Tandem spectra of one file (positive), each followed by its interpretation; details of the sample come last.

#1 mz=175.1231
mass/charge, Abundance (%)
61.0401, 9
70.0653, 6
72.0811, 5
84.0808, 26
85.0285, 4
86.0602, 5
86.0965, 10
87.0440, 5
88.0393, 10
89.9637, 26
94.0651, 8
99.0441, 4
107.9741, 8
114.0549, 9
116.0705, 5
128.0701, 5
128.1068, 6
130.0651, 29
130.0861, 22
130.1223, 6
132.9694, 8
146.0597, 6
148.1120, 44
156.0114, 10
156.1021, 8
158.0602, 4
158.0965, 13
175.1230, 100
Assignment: Ion formula C11H15N2+; adduct and structure open. May be an in-source fragment. Elutes at 0.7 min.

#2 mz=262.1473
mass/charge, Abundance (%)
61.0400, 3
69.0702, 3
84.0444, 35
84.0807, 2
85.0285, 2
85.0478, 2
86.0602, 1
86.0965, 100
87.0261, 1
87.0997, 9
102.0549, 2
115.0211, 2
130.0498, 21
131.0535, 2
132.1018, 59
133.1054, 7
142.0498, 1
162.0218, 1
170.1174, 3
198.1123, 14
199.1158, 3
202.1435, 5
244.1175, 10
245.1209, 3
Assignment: C11H21N2O5+; most likely C11H20N2O5 as [M+H]+. No structure assigned. The selected precursor is its M+1 isotope peak. Elutes at 0.9 min.

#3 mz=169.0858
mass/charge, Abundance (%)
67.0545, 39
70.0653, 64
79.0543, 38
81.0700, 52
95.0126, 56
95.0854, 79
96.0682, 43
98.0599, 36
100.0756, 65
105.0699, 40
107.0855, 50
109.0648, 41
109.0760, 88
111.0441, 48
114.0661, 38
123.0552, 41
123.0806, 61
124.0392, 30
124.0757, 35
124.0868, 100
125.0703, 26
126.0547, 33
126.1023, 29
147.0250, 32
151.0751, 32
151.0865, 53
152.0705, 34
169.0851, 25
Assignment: Losses from the precursor: CH2O2 to 123.0806, C2H4O2 to 109.0648, CH2O2 + H2O to 105.0699, C2H2O3 to 95.0854. Fragments with one fitting formula: 124.0868 C6H10N3+, 124.0757 C7H10NO+, 124.0392 C6H6NO2+, 123.0806 C8H11O+, 123.0552 C6H7N2O+, 114.0661 C4H8N3O+, 111.0441 C6H7O2+, 109.0760 C6H9N2+, 109.0648 C7H9O+, 107.0855 C8H11+, 105.0699 C8H9+, 100.0756 C5H10NO+, 98.0599 C5H8NO+, 95.0854 C7H11+, 95.0126 C5H3O2+, 81.0700 C6H9+, 79.0543 C6H7+, 67.0545 C5H7+. Elutes at 1.0 min.

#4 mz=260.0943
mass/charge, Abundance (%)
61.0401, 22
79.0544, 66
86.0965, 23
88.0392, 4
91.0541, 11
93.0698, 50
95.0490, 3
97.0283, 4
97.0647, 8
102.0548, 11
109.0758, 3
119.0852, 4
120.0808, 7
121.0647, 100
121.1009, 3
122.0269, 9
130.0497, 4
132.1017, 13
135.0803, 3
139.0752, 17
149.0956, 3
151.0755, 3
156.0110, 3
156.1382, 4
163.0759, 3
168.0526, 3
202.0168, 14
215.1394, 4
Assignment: C11H18NO4S+; most likely C11H17NO4S as [M+H]+. No structure assigned. Elutes at 1.8 min.
Fragment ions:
202.0168: C7H8NO4S+ (C4H10 lost)
139.0752: C8H11O2+
132.1017: C6H14NO2+
130.0497: C5H8NO3+
122.0269: C3H8NO2S+
121.0647: C8H9O+
120.0808: C8H10N+
102.0548: C4H8NO2+
97.0647: C6H9O+
93.0698: C7H9+
91.0541: C7H7+
88.0392: C3H6NO2+
86.0965: C5H12N+
79.0544: C6H7+

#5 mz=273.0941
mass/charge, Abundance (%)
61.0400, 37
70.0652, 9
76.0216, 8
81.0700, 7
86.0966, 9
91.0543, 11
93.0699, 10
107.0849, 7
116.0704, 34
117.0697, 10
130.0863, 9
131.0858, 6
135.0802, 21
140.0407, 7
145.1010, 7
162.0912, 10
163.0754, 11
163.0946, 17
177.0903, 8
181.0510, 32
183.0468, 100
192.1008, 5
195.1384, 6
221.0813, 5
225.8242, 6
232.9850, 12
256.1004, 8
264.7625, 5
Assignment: Fragments with one fitting formula: 145.1010 C11H13+, 131.0858 C10H11+, 130.0863 C6H12NO2+, 117.0697 C9H9+, 116.0704 C5H10NO2+, 107.0849 C8H11+, 93.0699 C7H9+, 91.0543 C7H7+, 86.0966 C5H12N+, 81.0700 C6H9+, 70.0652 C4H8N+. Elutes at 2.0 min.

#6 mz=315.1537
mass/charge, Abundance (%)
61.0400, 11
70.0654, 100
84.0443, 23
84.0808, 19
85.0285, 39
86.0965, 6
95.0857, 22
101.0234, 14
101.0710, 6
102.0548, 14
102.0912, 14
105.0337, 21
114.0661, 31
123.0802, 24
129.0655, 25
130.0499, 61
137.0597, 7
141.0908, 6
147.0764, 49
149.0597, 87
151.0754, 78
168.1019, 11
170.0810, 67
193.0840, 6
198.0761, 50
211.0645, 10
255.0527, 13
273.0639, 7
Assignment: Ion formula probably C14H23N2O6+. A better scan would help confirm this. Elutes at 2.1 min.
Fragment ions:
198.0761: C9H12NO4+
170.0810: C8H12NO3+
168.1019: C9H14NO2+
151.0754: C9H11O2+
149.0597: C9H9O2+
147.0764: C5H11N2O3+
141.0908: C8H13O2+
137.0597: C8H9O2+
130.0499: C5H8NO3+
129.0655: C5H9N2O2+
123.0802: C8H11O+
105.0337: C7H5O+
102.0912: C5H12NO+
102.0548: C4H8NO2+
101.0710: C4H9N2O+
101.0234: C4H5O3+
95.0857: C7H11+
86.0965: C5H12N+
85.0285: C4H5O2+
84.0808: C5H10N+
84.0443: C4H6NO+
70.0654: C4H8N+

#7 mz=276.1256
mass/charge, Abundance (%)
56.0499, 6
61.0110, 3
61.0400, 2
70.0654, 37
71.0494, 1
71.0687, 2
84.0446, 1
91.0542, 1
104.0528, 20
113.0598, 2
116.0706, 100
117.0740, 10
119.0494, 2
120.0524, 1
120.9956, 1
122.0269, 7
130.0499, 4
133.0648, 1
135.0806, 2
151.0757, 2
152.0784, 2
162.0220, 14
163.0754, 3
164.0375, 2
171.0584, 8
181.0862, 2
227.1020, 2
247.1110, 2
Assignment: Ion formula probably C12H22NO4S+. Likely class: Carboxylic acids and derivatives. Elutes at 2.2 min.
Fragment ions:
162.0220: C5H8NO3S+
130.0499: C5H8NO3+
122.0269: C3H8NO2S+
116.0706: C5H10NO2+
104.0528: C4H10NS+
70.0654: C4H8N+
56.0499: C3H6N+

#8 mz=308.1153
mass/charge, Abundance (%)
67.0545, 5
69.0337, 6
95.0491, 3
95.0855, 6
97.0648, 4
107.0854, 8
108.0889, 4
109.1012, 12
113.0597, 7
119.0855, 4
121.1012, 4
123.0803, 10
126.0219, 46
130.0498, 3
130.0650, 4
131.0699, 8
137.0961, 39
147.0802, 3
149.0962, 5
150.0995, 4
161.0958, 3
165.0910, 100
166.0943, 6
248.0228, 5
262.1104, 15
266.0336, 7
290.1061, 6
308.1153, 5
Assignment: Candidate ion formulas, none certain: C12H22NO6S+ (score 0.79, explains 89%); C15H19ClN3O2+ (score 0.21, explains 85%). Top candidate: [M+H]+ of C12H21NO6S. If C12H22NO6S+: fragment formulas: 290.1061 C12H20NO5S+, 262.1104 C11H20NO4S+, 165.0910 C10H13O2+, 149.0962 C10H13O+, 137.0961 C9H13O+, 131.0699 C6H11O3+, 130.0650 C9H8N+, 126.0219 C2H8NO3S+, 123.0803 C8H11O+, 119.0855 C9H11+, 113.0597 C6H9O2+, 109.1012 C8H13+, 107.0854 C8H11+, 95.0855 C7H11+, 69.0337 C4H5O+, 67.0545 C5H7+. Losses from the precursor: CH2O2 to 262.1104. Elutes at 2.3 min.

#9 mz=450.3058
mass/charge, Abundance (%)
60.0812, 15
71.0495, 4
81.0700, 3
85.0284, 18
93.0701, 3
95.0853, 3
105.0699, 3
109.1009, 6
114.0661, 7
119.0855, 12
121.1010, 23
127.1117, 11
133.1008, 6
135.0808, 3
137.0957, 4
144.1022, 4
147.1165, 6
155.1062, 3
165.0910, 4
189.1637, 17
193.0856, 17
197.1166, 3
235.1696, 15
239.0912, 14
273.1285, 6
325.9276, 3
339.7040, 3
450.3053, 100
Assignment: Candidate ion formulas, none certain: C22H44NO8+ (score 0.74, explains 89%). If C22H44NO8+: fragments: 239.0912 C12H15O5+, 235.1696 C15H23O2+, 197.1166 C11H17O3+, 193.0856 C11H13O3+, 189.1637 C14H21+, 165.0910 C10H13O2+, 155.1062 C9H15O2+, 147.1165 C11H15+, 137.0957 C9H13O+, 135.0808 C9H11O+, 133.1008 C10H13+, 127.1117 C8H15O+, 121.1010 C9H13+, 119.0855 C9H11+, 109.1009 C8H13+, 105.0699 C8H9+, 95.0853 C7H11+, 93.0701 C7H9+, 85.0284 C4H5O2+, 81.0700 C6H9+, 71.0495 C4H7O+. Elutes at 2.3 min.

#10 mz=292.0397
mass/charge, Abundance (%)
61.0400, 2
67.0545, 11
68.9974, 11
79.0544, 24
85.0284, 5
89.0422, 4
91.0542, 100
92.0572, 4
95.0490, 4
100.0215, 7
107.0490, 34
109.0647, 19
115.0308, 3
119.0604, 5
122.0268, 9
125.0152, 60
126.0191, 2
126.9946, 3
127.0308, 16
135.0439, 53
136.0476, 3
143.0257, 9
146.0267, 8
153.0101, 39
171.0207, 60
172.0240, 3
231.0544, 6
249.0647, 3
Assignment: Candidate ion formulas, none certain: C10H15NO5PS+ (score 0.30, explains 92%). Fragments with one fitting formula: 119.0604 C7H7N2+, 107.0490 C7H7O+, 91.0542 C7H7+, 85.0284 C4H5O2+, 79.0544 C6H7+, 67.0545 C5H7+. Elutes at 2.5 min.

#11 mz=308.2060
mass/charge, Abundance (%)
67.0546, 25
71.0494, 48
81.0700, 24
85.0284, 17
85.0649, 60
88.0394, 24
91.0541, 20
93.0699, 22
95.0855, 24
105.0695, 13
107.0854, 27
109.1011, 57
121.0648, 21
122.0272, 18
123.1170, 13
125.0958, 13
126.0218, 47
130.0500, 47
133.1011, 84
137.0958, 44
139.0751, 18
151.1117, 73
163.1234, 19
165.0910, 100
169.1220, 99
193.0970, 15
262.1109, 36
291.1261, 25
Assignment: Candidate ion formulas, none certain: C14H30NO6+ (score 0.64, explains 86%). If C14H30NO6+: main product ions: 169.1220 C10H17O2+, 165.0910 C10H13O2+, 151.1117 C10H15O+, 139.0751 C8H11O2+, 137.0958 C9H13O+, 133.1011 C10H13+, 125.0958 C8H13O+, 123.1170 C9H15+, 121.0648 C8H9O+, 109.1011 C8H13+, 107.0854 C8H11+, 105.0695 C8H9+, 95.0855 C7H11+, 93.0699 C7H9+, 91.0541 C7H7+, 85.0649 C5H9O+, 85.0284 C4H5O2+, 81.0700 C6H9+, 71.0494 C4H7O+, 67.0546 C5H7+. Elutes at 2.5 min.

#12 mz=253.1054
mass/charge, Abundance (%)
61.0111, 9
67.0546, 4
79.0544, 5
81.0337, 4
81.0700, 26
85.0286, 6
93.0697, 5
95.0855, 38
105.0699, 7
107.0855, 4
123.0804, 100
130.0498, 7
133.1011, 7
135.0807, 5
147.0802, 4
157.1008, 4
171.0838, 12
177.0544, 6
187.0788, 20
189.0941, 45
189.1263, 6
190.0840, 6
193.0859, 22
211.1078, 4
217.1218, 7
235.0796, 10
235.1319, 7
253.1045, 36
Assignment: Ion formula probably C11H18NaO5+. This ion alone may not settle the call. Elutes at 2.9 min.
Fragment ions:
253.1045: C11H18NaO5+ (precursor)
193.0859: C11H13O3+ (H5NaO2 lost)
147.0802: C10H11O+
135.0807: C9H11O+
133.1011: C10H13+
123.0804: C8H11O+
107.0855: C8H11+
105.0699: C8H9+
95.0855: C7H11+
93.0697: C7H9+
85.0286: C4H5O2+
81.0700: C6H9+
81.0337: C5H5O+
79.0544: C6H7+
67.0546: C5H7+

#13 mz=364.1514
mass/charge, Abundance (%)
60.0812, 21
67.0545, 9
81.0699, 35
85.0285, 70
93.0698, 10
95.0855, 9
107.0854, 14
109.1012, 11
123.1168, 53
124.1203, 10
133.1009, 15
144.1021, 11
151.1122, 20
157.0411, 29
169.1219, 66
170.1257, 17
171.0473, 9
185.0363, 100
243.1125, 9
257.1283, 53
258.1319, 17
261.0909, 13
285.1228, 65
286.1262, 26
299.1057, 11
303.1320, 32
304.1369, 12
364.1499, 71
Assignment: Fragments with one fitting formula: 151.1122 C10H15O+, 144.1021 C7H14NO2+, 133.1009 C10H13+, 123.1168 C9H15+, 109.1012 C8H13+, 107.0854 C8H11+, 95.0855 C7H11+, 93.0698 C7H9+, 85.0285 C4H5O2+, 81.0699 C6H9+, 67.0545 C5H7+, 60.0812 C3H10N+. Elutes at 3.0 min.

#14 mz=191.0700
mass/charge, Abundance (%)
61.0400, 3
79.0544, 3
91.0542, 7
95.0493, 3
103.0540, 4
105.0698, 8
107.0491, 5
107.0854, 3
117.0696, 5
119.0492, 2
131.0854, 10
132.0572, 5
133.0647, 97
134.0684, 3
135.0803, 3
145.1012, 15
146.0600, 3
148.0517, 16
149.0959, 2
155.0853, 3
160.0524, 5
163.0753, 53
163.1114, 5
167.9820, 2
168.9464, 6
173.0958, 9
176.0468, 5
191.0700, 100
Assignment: Tentatively 3,4-Dimethoxycinnamic acid, COc1ccc(C=CC(=O)O)cc1OC or a related isomer (C11H12O4, [M+H-H2O]+). Elutes at 3.0 min.
Ranked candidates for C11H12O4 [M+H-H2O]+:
3,4-Dimethoxycinnamic acid, COc1ccc(C=CC(=O)O)cc1OC: 43%
3,5-Dimethoxycinnamic acid, COc1cc(C=CC(=O)O)cc(OC)c1: 3%
not listed: 54%
Fragment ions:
191.0700: C11H11O3+ (precursor)
163.0753: C10H11O2+ (CO lost)
148.0517: C9H8O2+•
133.0647: C9H9O+ (C2H2O2 lost)
117.0696: C9H9+ (C2H2O3 lost)
107.0491: C7H7O+ (C4H4O2 lost)
105.0698: C8H9+ (C3H2O3 lost)
103.0540: C8H7+ (C3H4O3 lost)
91.0542: C7H7+

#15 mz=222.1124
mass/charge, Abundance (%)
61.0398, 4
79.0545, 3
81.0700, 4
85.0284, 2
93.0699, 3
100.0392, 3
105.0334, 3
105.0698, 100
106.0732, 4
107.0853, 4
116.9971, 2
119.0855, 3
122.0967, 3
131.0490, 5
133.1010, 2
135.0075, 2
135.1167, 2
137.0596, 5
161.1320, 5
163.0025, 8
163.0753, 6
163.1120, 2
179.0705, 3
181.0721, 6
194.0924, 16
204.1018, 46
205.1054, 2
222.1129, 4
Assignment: Tentatively O=C(O)CCC(=O)NCCc1ccccc1 (C12H15NO3, [M+H]+). Elutes at 3.0 min.
Ranked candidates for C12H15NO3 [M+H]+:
O=C(O)CCC(=O)NCCc1ccccc1: 58%
not listed: 42%
Fragment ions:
222.1129: C12H16NO3+ (precursor)
204.1018: C12H14NO2+ (H2O lost)
163.0753: C10H11O2+ (C2H5NO lost)
137.0596: C8H9O2+ (C4H7NO lost)
131.0490: C9H7O+ (C3H9NO2 lost)
105.0698: C8H9+

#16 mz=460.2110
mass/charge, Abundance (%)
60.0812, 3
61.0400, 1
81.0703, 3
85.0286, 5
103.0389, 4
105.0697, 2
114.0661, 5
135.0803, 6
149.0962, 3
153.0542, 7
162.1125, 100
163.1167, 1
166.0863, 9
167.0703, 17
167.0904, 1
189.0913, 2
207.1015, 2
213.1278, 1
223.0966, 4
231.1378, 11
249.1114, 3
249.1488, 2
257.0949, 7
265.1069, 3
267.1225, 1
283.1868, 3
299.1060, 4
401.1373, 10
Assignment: Candidate ion formulas, none certain: C28H30NO5+ (score 0.69, explains 92%); C20H34N3O7S+ (score 0.30, explains 100%). Top candidate: [M+H]+ of C28H29NO5. If C28H30NO5+: main product ions: 401.1373 C25H21O5+, 299.1060 C21H15O2+, 257.0949 C19H13O+, 231.1378 C15H19O2+, 167.0703 C9H11O3+, 166.0863 C9H12NO2+, 162.1125 C7H16NO3+, 153.0542 C8H9O3+, 135.0803 C9H11O+, 103.0389 C4H7O3+, 85.0286 C4H5O2+. Elutes at 3.3 min.

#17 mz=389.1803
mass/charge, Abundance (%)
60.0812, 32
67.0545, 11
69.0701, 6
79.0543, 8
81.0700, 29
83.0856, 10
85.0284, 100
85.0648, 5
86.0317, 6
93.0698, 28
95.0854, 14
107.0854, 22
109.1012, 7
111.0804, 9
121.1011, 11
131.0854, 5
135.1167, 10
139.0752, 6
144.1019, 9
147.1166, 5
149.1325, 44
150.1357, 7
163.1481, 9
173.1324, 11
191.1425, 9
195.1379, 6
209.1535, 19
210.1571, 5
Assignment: Ion formula probably C18H29O9+. Elutes at 3.3 min.
Fragment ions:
209.1535: C13H21O2+
195.1379: C12H19O2+
191.1425: C13H19O+
173.1324: C13H17+
163.1481: C12H19+
149.1325: C11H17+
147.1166: C11H15+
139.0752: C8H11O2+
135.1167: C10H15+
131.0854: C10H11+
121.1011: C9H13+
111.0804: C7H11O+
109.1012: C8H13+
107.0854: C8H11+
95.0854: C7H11+
93.0698: C7H9+
85.0648: C5H9O+
85.0284: C4H5O2+
83.0856: C6H11+
81.0700: C6H9+
79.0543: C6H7+
69.0701: C5H9+
67.0545: C5H7+

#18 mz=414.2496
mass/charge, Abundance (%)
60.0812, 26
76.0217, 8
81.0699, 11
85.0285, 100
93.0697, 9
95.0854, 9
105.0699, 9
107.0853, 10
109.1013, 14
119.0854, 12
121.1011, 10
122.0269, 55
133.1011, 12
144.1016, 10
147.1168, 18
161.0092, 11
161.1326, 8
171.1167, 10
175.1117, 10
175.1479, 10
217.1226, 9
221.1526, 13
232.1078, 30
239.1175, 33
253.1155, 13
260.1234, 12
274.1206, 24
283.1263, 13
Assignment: Fragments with one fitting formula: 171.1167 C13H15+, 161.1326 C12H17+, 147.1168 C11H15+, 133.1011 C10H13+, 121.1011 C9H13+, 119.0854 C9H11+, 109.1013 C8H13+, 107.0853 C8H11+, 105.0699 C8H9+, 95.0854 C7H11+, 93.0697 C7H9+, 85.0285 C4H5O2+, 81.0699 C6H9+, 60.0812 C3H10N+. Elutes at 3.4 min.

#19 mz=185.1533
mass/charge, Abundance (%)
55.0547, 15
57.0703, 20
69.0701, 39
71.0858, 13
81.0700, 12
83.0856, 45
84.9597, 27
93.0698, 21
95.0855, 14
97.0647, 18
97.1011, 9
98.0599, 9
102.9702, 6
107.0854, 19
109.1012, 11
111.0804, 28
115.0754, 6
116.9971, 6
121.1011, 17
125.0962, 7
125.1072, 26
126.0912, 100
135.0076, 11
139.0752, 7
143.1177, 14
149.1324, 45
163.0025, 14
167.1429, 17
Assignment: Ion formula C11H21O2+; adduct and structure open. Elutes at 3.4 min.
Fragment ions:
167.1429: C11H19O+ (H2O lost)
149.1324: C11H17+ (2 H2O lost)
125.0962: C8H13O+ (C3H8O lost)
121.1011: C9H13+ (C2H8O2 lost)
115.0754: C6H11O2+ (C5H10 lost)
111.0804: C7H11O+ (C4H10O lost)
109.1012: C8H13+ (C3H8O2 lost)
107.0854: C8H11+ (C3H10O2 lost)
97.1011: C7H13+ (C4H8O2 lost)
97.0647: C6H9O+ (C5H12O lost)
95.0855: C7H11+ (C4H10O2 lost)
93.0698: C7H9+ (C4H12O2 lost)
83.0856: C6H11+
81.0700: C6H9+
71.0858: C5H11+
69.0701: C5H9+
57.0703: C4H9+
55.0547: C4H7+

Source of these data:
Sample origin: Homo sapiens
MS platform: Q Exactive
Sample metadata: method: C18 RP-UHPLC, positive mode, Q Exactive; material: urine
Project: IIN - Seed Urine Data
